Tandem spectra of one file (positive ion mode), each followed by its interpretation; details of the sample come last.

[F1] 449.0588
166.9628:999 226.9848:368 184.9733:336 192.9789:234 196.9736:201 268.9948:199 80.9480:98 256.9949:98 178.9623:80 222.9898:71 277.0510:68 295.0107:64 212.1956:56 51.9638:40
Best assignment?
Reads as inorganic or metal-containing ion. Estimated probability 0.65. It comes off at 0.2 min.

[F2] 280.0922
221.0189:999[C5H11NaO6P+] 104.1071:711[C5H14NO+ choline] 280.0924:425[precursor] 82.9451:370 80.9481:175 86.0966:160[C5H12N+] 72.0812:71[C4H10N+] 90.9767:49 129.1025:26 222.0227:20
Annotation?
Likely Glycero-3-phosphocholine, C[N+](C)(C)CCOP(=O)([O-])OCC(O)CO (C8H20NO6P, [M+Na]+). Likely class: Glycerophospholipids. Estimated probability 0.72. It comes off at 0.3 min.
Possible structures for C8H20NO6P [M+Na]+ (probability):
- Glycero-3-phosphocholine, C[N+](C)(C)CCOP(=O)([O-])OCC(O)CO: 0.72
- beta-glycerylphosphocholine, C[N+](C)(C)CCOP(=O)([O-])OC(CO)CO: 0.05
- something else: 0.23

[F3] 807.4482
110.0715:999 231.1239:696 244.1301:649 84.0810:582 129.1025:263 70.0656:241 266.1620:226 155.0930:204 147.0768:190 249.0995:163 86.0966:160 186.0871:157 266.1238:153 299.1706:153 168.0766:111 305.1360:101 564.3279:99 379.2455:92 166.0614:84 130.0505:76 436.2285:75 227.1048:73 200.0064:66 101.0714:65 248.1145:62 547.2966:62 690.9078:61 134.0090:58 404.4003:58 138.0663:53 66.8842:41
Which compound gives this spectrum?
Fragments with one fitting formula: 168.0766 C7H10N3O2+, 155.0930 C6H11N4O+, 147.0768 C5H11N2O3+, 138.0663 C6H8N3O+, 130.0505 C5H8NO3+, 129.1025 C6H13N2O+, 110.0715 C5H8N3+, 101.0714 C4H9N2O+, 86.0966 C5H12N+, 84.0810 C5H10N+, 70.0656 C4H8N+. Often a marker: 110.0715 (histidine immonium), 86.0966 (leucine or isoleucine immonium), 84.0810 (lysine or pipecolate immonium); isomers are possible. No confident formula. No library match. It comes off at 0.5 min.

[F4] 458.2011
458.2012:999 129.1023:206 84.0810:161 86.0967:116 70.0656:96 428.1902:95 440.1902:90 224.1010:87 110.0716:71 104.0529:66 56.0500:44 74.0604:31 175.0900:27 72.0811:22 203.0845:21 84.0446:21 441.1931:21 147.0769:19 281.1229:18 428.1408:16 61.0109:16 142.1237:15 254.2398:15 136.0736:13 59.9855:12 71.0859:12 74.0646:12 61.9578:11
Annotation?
Mass differences fit H2O to 440.1902, CH2O to 428.1902. Fragments with one fitting formula: 147.0769 C5H11N2O3+, 129.1023 C6H13N2O+, 110.0716 C5H8N3+, 86.0967 C5H12N+, 84.0810 C5H10N+, 84.0446 C4H6NO+, 74.0604 C3H8NO+, 72.0811 C4H10N+, 71.0859 C5H11+, 70.0656 C4H8N+, 56.0500 C3H6N+. Often a marker: 110.0716 (histidine immonium), 86.0967 (leucine or isoleucine immonium), 84.0810 (lysine or pipecolate immonium); isomers are possible. Ranked ion formulas (unconfirmed): C26H28N5OS+ 0.27. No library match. It comes off at 0.5 min.

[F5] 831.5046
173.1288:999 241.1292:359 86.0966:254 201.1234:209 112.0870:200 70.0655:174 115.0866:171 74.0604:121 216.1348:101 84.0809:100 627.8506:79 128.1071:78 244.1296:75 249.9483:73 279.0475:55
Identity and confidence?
Fragments with one fitting formula: 173.1288 C8H17N2O2+, 128.1071 C7H14NO+, 115.0866 C5H11N2O+, 112.0870 C5H10N3+, 86.0966 C5H12N+, 84.0809 C5H10N+, 74.0604 C3H8NO+, 70.0655 C4H8N+. Often a marker: 86.0966 (leucine or isoleucine immonium), 70.0655 (proline immonium); isomers are possible. No confident formula. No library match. It comes off at 0.5 min.

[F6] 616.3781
86.0965:999[C5H12N+] 70.0656:505[C4H8N+] 616.3796:502[precursor] 112.0869:471[C5H10N3+] 241.1294:339 371.2404:300 354.2132:215 225.1711:199[C11H21N4O+] 187.1446:195[C9H19N2O2+] 599.3530:185[C26H47N8O8+] 115.0867:161[C5H11N2O+] 215.1404:155 275.1348:143[C10H19N4O5+] 142.1227:101[C8H16NO+] 368.1942:92[C16H26N5O5+] 113.0712:90[C5H9N2O+] 74.0605:89[C3H8NO+] 496.1003:87 513.2894:83 74.9233:82 54.0410:80 150.1289:80 157.1099:79 242.8443:77 197.1032:76 453.3477:74
What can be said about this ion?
Best ion formula, uncertain: C26H50N9O8+. Estimated probability 0.53. It comes off at 0.6 min.

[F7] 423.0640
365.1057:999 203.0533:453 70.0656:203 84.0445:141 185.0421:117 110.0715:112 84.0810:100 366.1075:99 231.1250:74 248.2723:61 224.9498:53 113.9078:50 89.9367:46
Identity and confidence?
Fragments with one fitting formula: 110.0715 C5H8N3+, 84.0810 C5H10N+, 84.0445 C4H6NO+, 70.0656 C4H8N+. Often a marker: 70.0656 (proline immonium); isomers are possible. No confident formula. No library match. It comes off at 0.7 min.

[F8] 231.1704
86.0966:999[C5H12N+] 85.0285:237[C4H5O2+] 173.0810:48 231.1705:45[precursor] 69.0702:40[C5H9+] 87.0998:27 60.0813:27 118.0863:22
What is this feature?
Likely formula C11H22N2O3 ([M+H]+, ion C11H23N2O3+). Likely class: Carboxylic acids and derivatives. Estimated probability 0.95. It comes off at 0.7 min.
Possible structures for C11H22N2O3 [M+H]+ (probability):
- H-Ile-Val-OH, CCC(C)C(N)C(=O)NC(C(=O)O)C(C)C: 0.11
- Leucylvaline, CC(C)CC(N)C(=O)NC(C(=O)O)C(C)C: 0.05
- something else: 0.84

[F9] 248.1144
248.1144:999[precursor] 116.0707:211[C5H10NO2+] 104.0529:142 230.1029:136 56.0501:55[C3H6N+] 117.0740:30 217.0953:29[C10H11N5O+•] 215.0806:28[C10H9N5O+•] 70.0654:27[C4H8N+] 218.1031:14[C10H12N5O+] 105.0565:13 118.9848:12 84.9597:11 179.1926:11 61.0111:10 84.0813:9[C5H10N+]
What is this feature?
Best ion formula, uncertain: C11H14N5O2+. Estimated probability 0.54. It comes off at 0.7 min.

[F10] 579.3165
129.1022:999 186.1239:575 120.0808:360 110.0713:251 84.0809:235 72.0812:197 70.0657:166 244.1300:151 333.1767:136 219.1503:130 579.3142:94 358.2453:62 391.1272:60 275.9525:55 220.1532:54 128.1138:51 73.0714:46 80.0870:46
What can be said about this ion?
Fragments with one fitting formula: 129.1022 C6H13N2O+, 120.0808 C8H10N+, 110.0713 C5H8N3+, 84.0809 C5H10N+, 72.0812 C4H10N+, 70.0657 C4H8N+. Often a marker: 120.0808 (phenylalanine immonium), 110.0713 (histidine immonium), 84.0809 (lysine or pipecolate immonium); isomers are possible. No confident formula. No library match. It comes off at 0.8 min.

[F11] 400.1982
110.0714:999[C5H8N3+] 70.0655:894[C4H8N+] 235.1193:609[C11H15N4O2+] 263.1382:470[C12H17N5O2+•] 364.1786:461 382.1888:300[C20H24N5O3+] 129.1022:278[C6H13N2O+] 72.0811:189[C4H10N+] 400.1988:91[precursor] 388.2580:75 271.2881:74 365.1810:65 331.8195:57 71.0859:50[C5H11+] 70.0276:49
Annotation?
[M+H]+ of C20H25N5O4; probably NC(Cc1cnc[nH]1)C(=O)N1CCCC1C(=O)NC(Cc1ccccc1)C(=O)O or a near isomer. Likely class: Polypeptides. Estimated probability 0.75. It comes off at 0.9 min.
Possible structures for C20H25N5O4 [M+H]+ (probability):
- NC(Cc1cnc[nH]1)C(=O)N1CCCC1C(=O)NC(Cc1ccccc1)C(=O)O: 0.75
- something else: 0.25

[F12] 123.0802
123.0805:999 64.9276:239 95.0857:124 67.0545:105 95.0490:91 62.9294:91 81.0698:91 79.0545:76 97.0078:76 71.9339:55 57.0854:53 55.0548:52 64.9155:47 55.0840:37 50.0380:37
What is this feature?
Best ion formula, uncertain: C8H11O+. It comes off at 1.1 min.

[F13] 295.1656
86.0966:999[C5H12N+] 182.0818:145[C9H12NO3+] 136.0757:143[C8H10NO+] 129.1027:77[C6H13N2O+] 295.1638:75[precursor] 196.0624:68 223.9218:62 270.1961:61 148.1759:59 93.9961:58
What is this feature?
Tentatively H-Leu-Tyr-OH, CC(C)CC(N)C(=O)NC(Cc1ccc(O)cc1)C(=O)O or a related isomer (C15H22N2O4, [M+H]+). Likely class: Carboxylic acids and derivatives. Estimated probability 0.63. It comes off at 1.1 min.
Possible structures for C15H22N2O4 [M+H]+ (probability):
- H-Leu-Tyr-OH, CC(C)CC(N)C(=O)NC(Cc1ccc(O)cc1)C(=O)O: 0.63
- Ile-Tyr, CCC(C)C(N)C(=O)NC(Cc1ccc(O)cc1)C(=O)O: 0.11
- something else: 0.26

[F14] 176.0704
176.0709:999[precursor] 130.0652:602[C9H8N+] 158.0602:558[C10H8NO+] 98.0966:165 146.9617:136 148.0760:107[C9H10NO+] 56.0501:88[C3H6N+] 104.0534:69 128.9512:68 61.0111:67 147.0639:52 55.9350:49 131.0689:37 161.1040:37
What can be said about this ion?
Likely formula C10H9NO2 ([M+H]+, ion C10H10NO2+). Estimated probability 0.78. It comes off at 1.2 min.
Possible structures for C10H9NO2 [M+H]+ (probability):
- 4,5-dihydro-1H-1-benzazepine-2,3-dione, O=C1CCc2ccccc2NC1=O: 0.07
- Indole-3-acetic acid, O=C(O)Cc1c[nH]c2ccccc12: 0.03
- something else: 0.90

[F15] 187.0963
85.0286:999[C4H5O2+] 146.0608:197 142.0669:61 68.9690:48
Best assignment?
Likely formula C9H14O4 ([M+H]+, ion C9H15O4+). Estimated probability 0.71. It comes off at 1.4 min.

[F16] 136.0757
91.0543:999[C7H7+] 136.0759:732[precursor] 119.0492:507[C8H7O+] 93.0371:250 107.0491:173[C7H7O+] 72.9374:128 90.9480:114 55.9349:106 125.9605:91 126.9564:83 107.9511:75 109.0645:68[C7H9O+] 76.9284:66 93.0985:66 78.8920:64
Best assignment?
Ion formula C8H10NO+; adduct and structure open. Likely class: Phenols. This scan alone may not settle the call. Estimated probability 0.98. It comes off at 1.5 min.

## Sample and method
MS platform: Q Exactive
This injection: run type: medium control
Title: Cheese culture extracts 20190516
